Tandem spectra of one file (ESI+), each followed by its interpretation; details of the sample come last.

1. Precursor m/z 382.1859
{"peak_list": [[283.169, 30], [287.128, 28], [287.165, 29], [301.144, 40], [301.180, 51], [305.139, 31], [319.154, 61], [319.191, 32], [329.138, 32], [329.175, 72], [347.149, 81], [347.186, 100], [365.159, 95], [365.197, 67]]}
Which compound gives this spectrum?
Likely formula C19H24O7 ([M+NH4]+, ion C19H28NO7+). RT 425 s.
Peak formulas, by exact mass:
  365.159 C19H25O7+
  347.149 C19H23O6+
  329.138 C19H21O5+
  319.154 C18H23O5+
  305.139 C17H21O5+
  301.144 C18H21O4+
  287.165 C18H23O3+
  287.128 C17H19O4+

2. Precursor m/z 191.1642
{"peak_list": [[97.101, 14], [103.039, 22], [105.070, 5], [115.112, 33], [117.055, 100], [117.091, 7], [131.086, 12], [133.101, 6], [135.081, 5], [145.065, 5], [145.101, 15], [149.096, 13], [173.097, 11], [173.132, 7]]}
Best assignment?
Ion formula probably C10H23O3+. Some main peaks are unassigned, so the spectrum may be mixed. RT 423 s.

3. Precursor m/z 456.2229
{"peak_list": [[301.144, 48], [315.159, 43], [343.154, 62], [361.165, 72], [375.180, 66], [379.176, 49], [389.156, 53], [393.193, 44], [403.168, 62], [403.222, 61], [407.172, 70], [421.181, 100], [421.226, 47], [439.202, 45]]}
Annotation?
The ion is C22H34NO9+. RT 445 s.
Peak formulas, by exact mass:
  407.172 C21H27O8+
  379.176 C20H27O7+
  375.180 C21H27O6+
  361.165 C20H25O6+
  343.154 C20H23O5+
  315.159 C19H23O4+

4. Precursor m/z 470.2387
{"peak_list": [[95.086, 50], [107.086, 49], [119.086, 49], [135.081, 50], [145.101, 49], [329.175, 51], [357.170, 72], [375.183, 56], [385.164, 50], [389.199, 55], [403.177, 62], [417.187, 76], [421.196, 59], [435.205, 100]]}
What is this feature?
The ion is C23H36NO9+. RT 441 s.
Peak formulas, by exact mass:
  385.164 C22H25O6+
  357.170 C21H25O5+
  329.175 C20H25O4+
  145.101 C11H13+
  135.081 C9H11O+
  119.086 C9H11+
  107.086 C8H11+
  95.086 C7H11+

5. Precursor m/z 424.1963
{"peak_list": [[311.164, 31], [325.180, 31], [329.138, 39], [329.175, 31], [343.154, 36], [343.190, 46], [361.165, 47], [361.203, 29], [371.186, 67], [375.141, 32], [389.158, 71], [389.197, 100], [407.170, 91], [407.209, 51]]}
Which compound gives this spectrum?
Likely formula C21H26O8 ([M+NH4]+, ion C21H30NO8+). RT 441 s.
Peak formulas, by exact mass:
  407.170 C21H27O8+
  361.165 C20H25O6+
  343.154 C20H23O5+
  329.175 C20H25O4+
  329.138 C19H21O5+
  311.164 C20H23O3+

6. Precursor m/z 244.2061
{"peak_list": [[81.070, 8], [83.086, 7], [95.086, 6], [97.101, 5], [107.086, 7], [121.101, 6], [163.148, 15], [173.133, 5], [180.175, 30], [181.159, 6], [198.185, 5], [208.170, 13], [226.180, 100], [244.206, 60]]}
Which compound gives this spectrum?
The ion is C17H26N+. A better scan would help confirm this. Some main peaks are unassigned, so the spectrum may be mixed. RT 445 s.

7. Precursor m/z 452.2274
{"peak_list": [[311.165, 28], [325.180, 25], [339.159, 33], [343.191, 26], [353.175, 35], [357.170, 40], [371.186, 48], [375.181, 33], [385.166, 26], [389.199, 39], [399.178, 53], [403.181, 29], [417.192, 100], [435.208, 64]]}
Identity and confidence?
Likely formula C23H30O8 ([M+NH4]+, ion C23H34NO8+). RT 429 s.
Peak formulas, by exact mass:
  375.181 C21H27O6+
  371.186 C22H27O5+
  357.170 C21H25O5+
  353.175 C22H25O4+
  343.191 C21H27O4+
  339.159 C21H23O4+
  325.180 C21H25O3+
  311.165 C20H23O3+

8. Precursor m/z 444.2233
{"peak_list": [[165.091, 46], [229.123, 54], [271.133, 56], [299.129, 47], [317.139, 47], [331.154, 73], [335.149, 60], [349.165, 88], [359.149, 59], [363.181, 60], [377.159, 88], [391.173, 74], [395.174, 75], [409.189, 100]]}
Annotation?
Likely formula C21H30O9 ([M+NH4]+, ion C21H34NO9+). RT 436 s.
Peak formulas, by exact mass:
  377.159 C20H25O7+
  363.181 C20H27O6+
  359.149 C20H23O6+
  349.165 C19H25O6+
  335.149 C18H23O6+
  331.154 C19H23O5+
  317.139 C18H21O5+
  299.129 C18H19O4+
  229.123 C15H17O2+
  165.091 C10H13O2+

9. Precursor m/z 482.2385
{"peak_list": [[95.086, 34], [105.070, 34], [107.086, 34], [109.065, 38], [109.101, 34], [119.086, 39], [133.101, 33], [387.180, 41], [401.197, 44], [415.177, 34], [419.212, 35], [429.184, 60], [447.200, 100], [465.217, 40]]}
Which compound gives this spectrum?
Likely formula C24H32O9 ([M+NH4]+, ion C24H36NO9+). RT 439 s.
Peak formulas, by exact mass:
  415.177 C23H27O7+
  401.197 C23H29O6+
  387.180 C22H27O6+
  133.101 C10H13+
  119.086 C9H11+
  109.101 C8H13+
  109.065 C7H9O+
  107.086 C8H11+
  105.070 C8H9+
  95.086 C7H11+

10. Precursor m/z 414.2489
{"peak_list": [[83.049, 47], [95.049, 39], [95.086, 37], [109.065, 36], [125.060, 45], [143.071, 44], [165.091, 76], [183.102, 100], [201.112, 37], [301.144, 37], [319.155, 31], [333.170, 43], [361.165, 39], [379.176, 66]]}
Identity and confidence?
Likely formula C21H35NO7 ([M+H]+, ion C21H36NO7+). RT 422 s.
Peak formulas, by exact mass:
  333.170 C19H25O5+
  319.155 C18H23O5+
  301.144 C18H21O4+
  201.112 C10H17O4+
  183.102 C10H15O3+
  165.091 C10H13O2+
  143.071 C7H11O3+
  125.060 C7H9O2+
  109.065 C7H9O+
  95.086 C7H11+
  95.049 C6H7O+
  83.049 C5H7O+

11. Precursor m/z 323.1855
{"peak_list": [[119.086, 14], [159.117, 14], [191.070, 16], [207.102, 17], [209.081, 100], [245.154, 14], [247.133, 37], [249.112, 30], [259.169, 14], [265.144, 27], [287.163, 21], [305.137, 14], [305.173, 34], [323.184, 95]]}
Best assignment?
Precursor loses CH2O2 + H2O to 259.169. Fragments with one fitting formula: 159.117 C12H15+, 119.086 C9H11+. RT 426 s.

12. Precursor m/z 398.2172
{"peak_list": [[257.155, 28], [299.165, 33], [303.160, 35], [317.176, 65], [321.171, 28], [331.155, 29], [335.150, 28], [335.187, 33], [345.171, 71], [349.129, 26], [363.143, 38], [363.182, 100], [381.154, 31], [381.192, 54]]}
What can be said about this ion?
Likely formula C20H28O7 ([M+NH4]+, ion C20H32NO7+). RT 430 s.
Peak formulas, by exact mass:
  345.171 C20H25O5+
  335.150 C18H23O6+
  321.171 C18H25O5+
  317.176 C19H25O4+
  303.160 C18H23O4+
  299.165 C19H23O3+
  257.155 C17H21O2+

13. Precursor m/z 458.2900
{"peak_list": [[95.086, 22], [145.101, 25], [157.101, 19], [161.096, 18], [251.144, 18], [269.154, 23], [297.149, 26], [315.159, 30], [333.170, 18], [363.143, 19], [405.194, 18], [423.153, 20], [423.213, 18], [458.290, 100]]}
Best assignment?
The ion is C27H40NO5+. A better scan would help confirm this. RT 422 s.
Peak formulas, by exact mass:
  458.290 C27H40NO5+ (precursor)
  333.170 C19H25O5+
  315.159 C19H23O4+
  297.149 C19H21O3+
  269.154 C18H21O2+
  161.096 C11H13O+
  157.101 C12H13+
  145.101 C11H13+
  95.086 C7H11+

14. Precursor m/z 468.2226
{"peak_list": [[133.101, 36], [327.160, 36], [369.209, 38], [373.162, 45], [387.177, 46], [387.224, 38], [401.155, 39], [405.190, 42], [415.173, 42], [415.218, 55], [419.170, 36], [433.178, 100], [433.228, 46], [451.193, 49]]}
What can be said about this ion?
Likely formula C23H30O9 ([M+NH4]+, ion C23H34NO9+). RT 444 s.
Peak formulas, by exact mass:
  419.170 C22H27O8+
  327.160 C20H23O4+
  133.101 C10H13+

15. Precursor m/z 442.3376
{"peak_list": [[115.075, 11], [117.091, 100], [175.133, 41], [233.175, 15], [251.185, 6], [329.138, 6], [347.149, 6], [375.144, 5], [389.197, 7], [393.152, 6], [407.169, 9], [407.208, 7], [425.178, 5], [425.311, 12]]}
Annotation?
[M+NH4]+ of C21H44O8, probably PPG (7), CC(O)COC(C)COC(C)COC(C)COC(C)COC(C)COC(C)CO. RT 428 s.
Ranked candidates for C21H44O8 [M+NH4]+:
  71% PPG (7), CC(O)COC(C)COC(C)COC(C)COC(C)COC(C)COC(C)CO
  4% CC(O)COCC(C)OCC(C)OCC(C)OCC(C)OCC(C)OCC(C)O
  25% other
Peak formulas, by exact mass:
  425.311 C21H45O8+
  251.185 C12H27O5+
  233.175 C12H25O4+
  175.133 C9H19O3+
  117.091 C6H13O2+
  115.075 C6H11O2+

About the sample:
Source given for the study: environmental samples
Mass spectrometer: Q Exactive
Study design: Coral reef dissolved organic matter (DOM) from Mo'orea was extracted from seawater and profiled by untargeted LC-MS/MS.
Setting: coral reef, Mo'orea
Material: seawater DOM (PPL extract)
Method: Q Exactive LC-MS/MS, PPL extract
Data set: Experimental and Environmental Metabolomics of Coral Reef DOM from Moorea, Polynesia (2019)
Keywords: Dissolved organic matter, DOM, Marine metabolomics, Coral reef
